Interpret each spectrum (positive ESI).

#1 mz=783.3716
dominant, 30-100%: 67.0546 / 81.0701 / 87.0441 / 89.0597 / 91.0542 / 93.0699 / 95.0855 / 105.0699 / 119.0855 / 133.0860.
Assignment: By mass alone: 119.0855 C9H11+, 105.0699 C8H9+, 95.0855 C7H11+, 93.0699 C7H9+, 91.0542 C7H7+, 89.0597 C4H9O2+, 87.0441 C4H7O2+, 81.0701 C6H9+, 67.0546 C5H7+. Observed at 6.6 min.

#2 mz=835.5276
dominant, 30-100%: 79.0544 [C6H7+] / 81.0336 [C5H5O+] / 81.0700 [C6H9+] / 83.0493 [C5H7O+] / 91.0542 [C7H7+] / 93.0699 [C7H9+] / 95.0491 [C6H7O+] / 105.0699 [C8H9+] / 131.0856 [C10H11+] / 429.2611 [C24H38NaO5+].
Assignment: Tentative composition C48H76NaO10+. Estimated probability 0.63. Observed at 4.6 min.

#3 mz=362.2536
dominant, 30-100%: 81.0700 [C6H9+] / 85.0285 [C4H5O2+] / 95.0855 [C7H11+] / 121.1012 [C9H13+] / 123.1168 [C9H15+]. intermediate, 10-30%: 79.0544 [C6H7+] / 93.0698 [C7H9+] / 161.1325 [C12H17+] / 165.1274 [C11H17O+] / 167.1431 [C11H19O+].
Assignment: Tentative composition C18H36NO6+. Estimated probability 0.59. Observed at 5.2 min.

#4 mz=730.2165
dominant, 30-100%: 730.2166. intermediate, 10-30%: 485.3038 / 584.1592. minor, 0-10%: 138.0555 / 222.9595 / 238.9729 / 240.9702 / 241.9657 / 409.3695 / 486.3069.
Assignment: Tentative composition C26H45KNO20+. This scan alone may not settle the call. Observed at 0.3 min.

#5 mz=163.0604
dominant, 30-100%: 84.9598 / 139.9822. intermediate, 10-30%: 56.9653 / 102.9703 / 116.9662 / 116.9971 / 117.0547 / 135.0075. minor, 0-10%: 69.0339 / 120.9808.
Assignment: Tentative composition C6H11O5+. Another ion of the same compound would help confirm this. Some main peaks are unassigned, so the spectrum may be mixed. Observed at 1.7 min.

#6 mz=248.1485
dominant, 30-100%: 82.0652 [C5H8N+] / 121.0648 [C8H9O+] / 142.0863 [C7H12NO2+]. intermediate, 10-30%: 100.0757 [C5H10NO+] / 109.0760 / 127.0865 / 202.1074 [C9H16NO4+ (C2H6O lost)] / 229.1337 / 248.1479 [C11H22NO5+ precursor]. minor, 0-10%: 230.1372.
Assignment: C11H22NO5+; most likely C11H21NO5 as [M+H]+. No structure assigned. Estimated probability 0.83. Observed at 1.6 min.

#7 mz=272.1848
dominant, 30-100%: 58.0656 [C3H8N+] / 272.1859 [C14H26NO4+ precursor]. intermediate, 10-30%: 70.0654 [C4H8N+] / 81.0700 [C6H9+] / 84.0808 [C5H10N+] / 86.0965 [C5H12N+] / 121.0648 [C8H9O+] / 123.1168 [C9H15+] / 140.1433 [C9H18N+] / 153.1021.
Assignment: Tentative composition C14H26NO4+. This scan alone may not settle the call. Estimated probability 0.69. Observed at 2.2 min.
Structure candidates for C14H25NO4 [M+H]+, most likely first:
- 29% CC1(C)CC(OC(=O)CCCC(=O)O)CC(C)(C)N1
- 5% COC(=O)CCC(=O)OC1CC(C)(C)NC(C)(C)C1
- 66% not listed

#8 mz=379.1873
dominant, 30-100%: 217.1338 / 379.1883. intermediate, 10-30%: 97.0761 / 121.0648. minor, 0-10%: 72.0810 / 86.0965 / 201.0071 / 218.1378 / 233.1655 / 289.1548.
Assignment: Tentative formulas, best first: C19H27N2O6+, score 0.08. Mass differences fit C6H10O5 to 217.1338. By mass alone: 121.0648 C8H9O+, 97.0761 C5H9N2+, 86.0965 C5H12N+, 72.0810 C4H10N+. Observed at 1.1 min.

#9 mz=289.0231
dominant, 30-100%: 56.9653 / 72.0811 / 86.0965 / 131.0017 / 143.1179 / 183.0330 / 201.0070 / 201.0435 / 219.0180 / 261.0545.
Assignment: Reads as metal adduct ion. Estimated probability 0.50. Observed at 0.8 min.

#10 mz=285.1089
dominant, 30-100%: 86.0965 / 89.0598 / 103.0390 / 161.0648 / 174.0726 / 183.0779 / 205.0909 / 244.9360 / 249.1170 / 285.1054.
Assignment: By mass alone: 103.0390 C4H7O3+, 89.0598 C4H9O2+, 86.0965 C5H12N+. Observed at 2.9 min.

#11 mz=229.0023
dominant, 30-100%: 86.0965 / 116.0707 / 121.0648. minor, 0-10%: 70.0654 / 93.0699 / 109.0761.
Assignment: No annotation. Observed at 0.8 min.

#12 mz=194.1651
dominant, 30-100%: 86.0965 [C5H12N+] / 121.0648. intermediate, 10-30%: 87.0441 / 109.0761 [C6H9N2+ (C5H11N lost)]. minor, 0-10%: 69.0702 [C5H9+] / 87.0998 / 122.0681 / 154.0348.
Assignment: Tentative composition C11H20N3+. Estimated probability 0.87. Observed at 0.3 min.

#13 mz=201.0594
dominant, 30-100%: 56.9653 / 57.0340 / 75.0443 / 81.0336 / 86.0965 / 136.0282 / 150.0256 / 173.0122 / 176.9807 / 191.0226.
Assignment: By mass alone: 81.0336 C5H5O+, 75.0443 C3H7O2+, 57.0340 C3H5O+. Observed at 1.1 min.

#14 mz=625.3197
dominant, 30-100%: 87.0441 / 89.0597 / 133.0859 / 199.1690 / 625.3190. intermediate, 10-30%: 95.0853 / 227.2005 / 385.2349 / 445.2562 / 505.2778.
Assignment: Tentative formulas, best first: C32H49O12+, score 0.56. The first would be C32H48O12 as [M+H]+. If C32H49O12+: fragments: 505.2778 C28H41O8+, 445.2562 C26H37O6+, 227.2005 C14H27O2+, 199.1690 C12H23O2+, 95.0853 C7H11+, 89.0597 C4H9O2+, 87.0441 C4H7O2+. Mass differences fit C6H12O6 to 445.2562. Observed at 5.9 min.

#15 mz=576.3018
dominant, 30-100%: 85.1013 [C6H13+] / 89.0597 [C4H9O2+] / 133.0858 / 143.0339 [C6H7O4+] / 145.0495 [C6H9O4+] / 225.0065 [C6H9O7S+] / 229.1586 [C16H21O+]. intermediate, 10-30%: 57.0703 [C4H9+] / 71.0858 [C5H11+] / 145.1011 [C11H13+].
Assignment: C24H50NO12S+; most likely C24H46O12S as [M+NH4]+. No structure assigned. Estimated probability 0.89. Observed at 5.3 min.

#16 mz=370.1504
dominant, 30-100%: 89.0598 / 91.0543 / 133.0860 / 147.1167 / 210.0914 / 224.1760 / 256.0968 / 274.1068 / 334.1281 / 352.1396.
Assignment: Tentative formulas, best first: C17H24NO8+, score 0.60. If C17H24NO8+: peaks explained: 352.1396 C17H22NO7+, 334.1281 C17H20NO6+, 274.1068 C15H16NO4+, 256.0968 C15H14NO3+, 210.0914 C14H12NO+, 147.1167 C11H15+, 91.0543 C7H7+, 89.0598 C4H9O2+. Mass differences fit H2O to 352.1396. Observed at 1.6 min.

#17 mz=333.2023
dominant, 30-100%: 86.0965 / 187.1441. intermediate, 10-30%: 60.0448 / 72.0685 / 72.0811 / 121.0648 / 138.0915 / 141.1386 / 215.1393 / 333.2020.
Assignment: Tentative formulas, best first: C15H29N2O6+, score 0.30. Mass differences fit C6H10O4 to 187.1441. By mass alone: 141.1386 C8H17N2+, 138.0915 C8H12NO+, 121.0648 C8H9O+, 86.0965 C5H12N+, 72.0811 C4H10N+, 60.0448 C2H6NO+. Observed at 0.6 min.

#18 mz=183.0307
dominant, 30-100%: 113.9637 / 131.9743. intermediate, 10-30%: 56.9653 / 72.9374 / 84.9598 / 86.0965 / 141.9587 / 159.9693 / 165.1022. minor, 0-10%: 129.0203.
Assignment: Likely iron adduct ion: FeC4H15O4+. Estimated probability 0.71. Observed at 0.9 min.

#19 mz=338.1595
dominant, 30-100%: 121.0648 [C8H9O+] / 338.1591 [C17H24NO6+ precursor]. intermediate, 10-30%: 120.0809 [C8H10N+] / 194.1177 [C11H16NO2+]. minor, 0-10%: 86.0966 [C5H12N+] / 156.1021 [C8H14NO2+] / 177.1020 / 193.0175 / 229.1544 / 253.1547.
Assignment: C17H24NO6+; most likely C17H23NO6 as [M+H]+. No structure assigned. Estimated probability 0.74. Observed at 0.6 min.

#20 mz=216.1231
dominant, 30-100%: 100.0757 [C5H10NO+] / 170.1541 / 180.1021 [C10H14NO2+ (2 H2O lost)] / 198.1126 [C10H16NO3+ (H2O lost)] / 198.9754 / 216.1234 [C10H18NO4+ precursor]. intermediate, 10-30%: 84.9598 / 99.0441 [C5H7O2+] / 126.0915 [C7H12NO+ (C3H6O3 lost)] / 173.1075.
Assignment: C10H18NO4+; most likely C10H17NO4 as [M+H]+. No structure assigned. Estimated probability 0.76. Observed at 0.9 min.

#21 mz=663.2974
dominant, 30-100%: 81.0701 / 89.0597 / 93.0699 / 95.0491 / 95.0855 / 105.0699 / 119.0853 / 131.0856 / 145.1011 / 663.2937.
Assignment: Tentative formulas, best first: C29H47N2O15+, score 0.25; C34H47O13+, score 0.12; C32H48NaO13+, score 0.10. By mass alone: 145.1011 C11H13+, 131.0856 C10H11+, 119.0853 C9H11+, 105.0699 C8H9+, 95.0855 C7H11+, 95.0491 C6H7O+, 93.0699 C7H9+, 89.0597 C4H9O2+, 81.0701 C6H9+. Observed at 5.8 min.

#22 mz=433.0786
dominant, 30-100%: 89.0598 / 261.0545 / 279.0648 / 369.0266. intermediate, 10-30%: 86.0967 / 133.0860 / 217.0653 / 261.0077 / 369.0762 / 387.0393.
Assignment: By mass alone: 89.0598 C4H9O2+, 86.0967 C5H12N+. Observed at 0.9 min.

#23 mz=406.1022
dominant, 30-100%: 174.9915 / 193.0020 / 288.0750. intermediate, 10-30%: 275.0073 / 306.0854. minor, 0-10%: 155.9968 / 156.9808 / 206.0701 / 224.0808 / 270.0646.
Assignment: Unassigned. Observed at 0.4 min.

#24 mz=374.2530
dominant, 30-100%: 106.0499 [C3H8NO3+] / 145.0608 / 374.2490. intermediate, 10-30%: 60.0448 [C2H6NO+] / 95.0855 [C7H11+] / 133.1011 / 211.2055 [C14H27O+] / 240.2323 [C15H30NO+] / 268.2267 [C16H30NO2+] / 355.2593.
Assignment: Tentative composition C19H36NO6+. Estimated probability 0.58. Observed at 5.9 min.
Structure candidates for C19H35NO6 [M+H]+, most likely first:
- 21% O=C(O)CCCCCCCCCCCCCCC(=O)NC(CO)C(=O)O (in silico)
- 79% not listed

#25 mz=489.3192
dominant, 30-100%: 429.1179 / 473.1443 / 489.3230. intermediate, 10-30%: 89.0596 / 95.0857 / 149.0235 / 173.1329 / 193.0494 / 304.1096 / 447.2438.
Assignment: By mass alone: 173.1329 C13H17+, 95.0857 C7H11+, 89.0596 C4H9O2+. Observed at 5.3 min.

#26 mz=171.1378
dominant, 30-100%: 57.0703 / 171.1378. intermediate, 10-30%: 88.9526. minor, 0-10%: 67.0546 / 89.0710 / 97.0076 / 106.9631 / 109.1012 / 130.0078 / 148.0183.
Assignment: Tentatively 2-hydroxyethyl octanoate, CCCCCCCC(=O)OCCO or a related isomer (C10H20O3, [M+H-H2O]+). Observed at 5.8 min.

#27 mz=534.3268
dominant, 30-100%: 81.0700 [C6H9+] / 119.0855 [C9H11+] / 131.0856 [C10H11+] / 133.1012 / 147.1168 [C11H15+] / 173.1325 [C13H17+] / 175.1482 [C13H19+] / 231.1744 [C16H23O+]. intermediate, 10-30%: 145.1012 [C11H13+] / 419.1775.
Assignment: Tentative composition C26H48NO10+. Estimated probability 0.78. Observed at 5.7 min.

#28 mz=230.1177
dominant, 30-100%: 57.0703 [C4H9+] / 110.0600 [C6H8NO+] / 121.0648 [C8H9O+] / 189.0434. intermediate, 10-30%: 56.9653 / 84.9598 / 146.0812 / 166.0863 [C9H12NO2+ (C5H4 lost)] / 207.0540 / 230.1175 [C14H16NO2+ precursor].
Assignment: Tentative composition C14H16NO2+. Estimated probability 0.59. Observed at 1.8 min.

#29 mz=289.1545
dominant, 30-100%: 70.0654 [C4H8N+] / 90.9767 / 121.0648 [C8H9O+] / 169.0974 [C8H13N2O2+] / 289.1554 [C16H21N2O3+ precursor]. intermediate, 10-30%: 86.0966 [C5H12N+] / 126.0550 [C6H8NO2+] / 130.0864 [C6H12NO2+] / 175.1192 / 231.0844.
Assignment: Tentative composition C16H21N2O3+. Estimated probability 0.68. Observed at 1.2 min.

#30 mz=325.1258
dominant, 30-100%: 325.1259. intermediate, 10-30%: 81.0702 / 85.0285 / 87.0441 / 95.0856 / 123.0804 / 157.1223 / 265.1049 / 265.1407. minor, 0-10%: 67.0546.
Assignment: Mass differences fit C2H4O2 to 265.1049. By mass alone: 157.1223 C9H17O2+, 123.0804 C8H11O+, 95.0856 C7H11+, 87.0441 C4H7O2+, 85.0285 C4H5O2+, 81.0702 C6H9+, 67.0546 C5H7+. Observed at 3.8 min.

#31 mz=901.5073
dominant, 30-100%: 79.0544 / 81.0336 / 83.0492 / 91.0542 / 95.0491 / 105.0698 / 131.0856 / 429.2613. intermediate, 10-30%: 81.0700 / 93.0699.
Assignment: By mass alone: 131.0856 C10H11+, 105.0698 C8H9+, 95.0491 C6H7O+, 93.0699 C7H9+, 91.0542 C7H7+, 83.0492 C5H7O+, 81.0700 C6H9+, 81.0336 C5H5O+, 79.0544 C6H7+. Observed at 4.6 min.

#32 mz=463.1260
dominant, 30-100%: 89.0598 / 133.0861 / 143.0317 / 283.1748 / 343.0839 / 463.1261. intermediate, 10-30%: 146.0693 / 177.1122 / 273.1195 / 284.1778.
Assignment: By mass alone: 89.0598 C4H9O2+. Observed at 0.9 min.

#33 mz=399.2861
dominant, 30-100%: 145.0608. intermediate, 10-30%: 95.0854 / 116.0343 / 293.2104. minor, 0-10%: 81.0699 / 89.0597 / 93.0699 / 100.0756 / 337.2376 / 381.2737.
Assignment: Tentative formulas, best first: C21H39N2O5+, score 0.76. The first would be C21H38N2O5 as [M+H]+. If C21H39N2O5+: fragments: 381.2737 C21H37N2O4+, 337.2376 C20H33O4+, 293.2104 C18H29O3+, 145.0608 C5H9N2O3+, 116.0343 C4H6NO3+, 100.0756 C5H10NO+, 95.0854 C7H11+, 93.0699 C7H9+, 81.0699 C6H9+. Observed at 6.0 min.

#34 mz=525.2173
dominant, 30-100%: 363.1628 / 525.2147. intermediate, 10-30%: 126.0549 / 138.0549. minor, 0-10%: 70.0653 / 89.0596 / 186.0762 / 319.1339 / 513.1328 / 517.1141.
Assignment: By mass alone: 138.0549 C7H8NO2+, 126.0549 C6H8NO2+, 89.0596 C4H9O2+, 70.0653 C4H8N+. Observed at 1.7 min.

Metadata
Organism or sample type: Homo sapiens
MS platform: Q Exactive
Study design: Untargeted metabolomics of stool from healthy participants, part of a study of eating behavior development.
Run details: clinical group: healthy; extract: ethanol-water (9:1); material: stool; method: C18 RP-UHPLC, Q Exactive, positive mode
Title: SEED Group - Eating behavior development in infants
